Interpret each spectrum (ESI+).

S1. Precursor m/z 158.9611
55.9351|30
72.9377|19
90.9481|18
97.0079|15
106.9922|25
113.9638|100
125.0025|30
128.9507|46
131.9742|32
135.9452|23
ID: Reads as inorganic or metal-containing ion. Eluted at 53 s.

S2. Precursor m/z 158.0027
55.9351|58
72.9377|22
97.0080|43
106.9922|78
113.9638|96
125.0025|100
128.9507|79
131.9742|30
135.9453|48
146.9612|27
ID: Probably not a sample metabolite as such: iron adduct ion, FeC5H10O2+. A better scan would help confirm this. Eluted at 55 s.

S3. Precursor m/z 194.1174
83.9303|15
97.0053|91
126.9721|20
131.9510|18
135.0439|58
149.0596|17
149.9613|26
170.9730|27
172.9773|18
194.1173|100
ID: Ion formula probably C11H16NO2+. Some main peaks are unassigned, so the spectrum may be mixed. Eluted at 55 s.

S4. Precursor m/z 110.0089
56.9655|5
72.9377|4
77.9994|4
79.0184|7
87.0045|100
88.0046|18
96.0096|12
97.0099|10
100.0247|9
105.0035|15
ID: Probably not a sample metabolite as such: magnesium adduct ion, MgC3H4NO2+. Eluted at 55 s.

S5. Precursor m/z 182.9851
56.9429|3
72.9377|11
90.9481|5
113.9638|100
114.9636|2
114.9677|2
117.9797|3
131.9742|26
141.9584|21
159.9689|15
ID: Reads as inorganic or metal-containing ion. Eluted at 56 s.

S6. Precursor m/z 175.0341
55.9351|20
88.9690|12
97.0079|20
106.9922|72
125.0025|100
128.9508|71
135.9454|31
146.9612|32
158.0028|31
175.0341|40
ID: Unknown. Eluted at 60 s.

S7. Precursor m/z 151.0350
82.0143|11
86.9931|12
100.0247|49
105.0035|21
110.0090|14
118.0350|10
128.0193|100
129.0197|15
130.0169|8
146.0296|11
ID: Probably not a sample metabolite as such: magnesium adduct ion, MgC5H7N2O2+. Eluted at 61 s.

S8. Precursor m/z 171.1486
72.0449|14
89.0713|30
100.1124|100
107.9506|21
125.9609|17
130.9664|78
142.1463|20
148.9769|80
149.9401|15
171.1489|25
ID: C9H19N2O+; most likely C9H18N2O as [M+H]+. No structure assigned. Some main peaks are unassigned, so the spectrum may be mixed. Eluted at 62 s.

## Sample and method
Source: Homo sapiens
Mass spectrometer: Q Exactive
Material: blood plasma
Title: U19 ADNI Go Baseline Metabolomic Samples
